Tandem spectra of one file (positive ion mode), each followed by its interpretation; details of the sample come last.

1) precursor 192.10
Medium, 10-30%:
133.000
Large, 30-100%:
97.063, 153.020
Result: Reads as inorganic or metal-containing ion. This scan alone may not settle the call. Confidence 0.78. Eluted at 12.7 min.

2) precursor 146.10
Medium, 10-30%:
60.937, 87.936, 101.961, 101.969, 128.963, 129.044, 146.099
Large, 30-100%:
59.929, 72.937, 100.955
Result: Reads as inorganic or metal-containing ion. Confidence 0.80. Eluted at 12.7 min.

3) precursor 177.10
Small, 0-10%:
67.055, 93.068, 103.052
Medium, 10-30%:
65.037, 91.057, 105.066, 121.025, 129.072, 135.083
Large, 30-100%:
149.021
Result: Reads as inorganic or metal-containing ion. This scan alone may not settle the call. Confidence 0.78. Eluted at 12.7 min.

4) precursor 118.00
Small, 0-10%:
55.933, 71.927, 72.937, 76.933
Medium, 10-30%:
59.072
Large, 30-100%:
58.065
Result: Reads as inorganic or metal-containing ion. This scan alone may not settle the call. Confidence 0.78. Eluted at 12.7 min.

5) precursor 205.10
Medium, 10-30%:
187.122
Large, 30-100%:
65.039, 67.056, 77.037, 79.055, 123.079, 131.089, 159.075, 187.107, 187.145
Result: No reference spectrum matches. No confident formula. By mass alone: 79.055 C6H7+, 65.039 C5H5+. Eluted at 12.7 min.

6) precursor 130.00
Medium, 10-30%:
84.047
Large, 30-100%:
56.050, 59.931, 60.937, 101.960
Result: Reads as inorganic or metal-containing ion. This scan alone may not settle the call. Confidence 0.78. Eluted at 12.7 min.

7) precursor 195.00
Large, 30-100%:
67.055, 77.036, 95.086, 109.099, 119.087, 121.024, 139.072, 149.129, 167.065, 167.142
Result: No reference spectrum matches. No confident formula. Eluted at 12.7 min.

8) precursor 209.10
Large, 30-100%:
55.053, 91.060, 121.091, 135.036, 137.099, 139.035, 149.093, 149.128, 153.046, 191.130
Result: Reads as inorganic or metal-containing ion. This scan alone may not settle the call. Confidence 0.78. Eluted at 12.7 min.

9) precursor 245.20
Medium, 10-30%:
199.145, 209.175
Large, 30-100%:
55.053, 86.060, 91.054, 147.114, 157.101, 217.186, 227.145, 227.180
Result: Reads as inorganic or metal-containing ion. This scan alone may not settle the call. Confidence 0.78. Eluted at 12.7 min.

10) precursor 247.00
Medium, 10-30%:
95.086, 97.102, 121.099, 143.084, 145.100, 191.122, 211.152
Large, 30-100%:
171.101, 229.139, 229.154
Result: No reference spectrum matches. No confident formula. Eluted at 12.7 min.

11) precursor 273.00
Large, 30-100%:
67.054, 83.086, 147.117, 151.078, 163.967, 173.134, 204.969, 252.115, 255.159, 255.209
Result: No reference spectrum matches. No confident formula. By mass alone: 67.054 C5H7+. Eluted at 12.7 min.

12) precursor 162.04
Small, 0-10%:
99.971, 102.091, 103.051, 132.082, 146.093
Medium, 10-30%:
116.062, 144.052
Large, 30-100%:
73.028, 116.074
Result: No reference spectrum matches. No confident formula. By mass alone: 73.028 C3H5O2+. Eluted at 12.7 min.

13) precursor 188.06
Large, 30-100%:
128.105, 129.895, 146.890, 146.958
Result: Reads as inorganic or metal-containing ion. This scan alone may not settle the call. Confidence 0.78. Eluted at 12.7 min.

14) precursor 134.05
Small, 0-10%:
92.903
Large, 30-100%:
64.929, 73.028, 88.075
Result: Reads as inorganic or metal-containing ion. This scan alone may not settle the call. Confidence 0.78. Eluted at 12.7 min.

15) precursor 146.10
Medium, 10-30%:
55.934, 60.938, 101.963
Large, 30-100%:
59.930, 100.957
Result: Reads as inorganic or metal-containing ion. Confidence 0.80. Eluted at 12.8 min.

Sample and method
Source: Mus musculus
MS platform: ABI Sciex 5600 TripleTOF
Preparation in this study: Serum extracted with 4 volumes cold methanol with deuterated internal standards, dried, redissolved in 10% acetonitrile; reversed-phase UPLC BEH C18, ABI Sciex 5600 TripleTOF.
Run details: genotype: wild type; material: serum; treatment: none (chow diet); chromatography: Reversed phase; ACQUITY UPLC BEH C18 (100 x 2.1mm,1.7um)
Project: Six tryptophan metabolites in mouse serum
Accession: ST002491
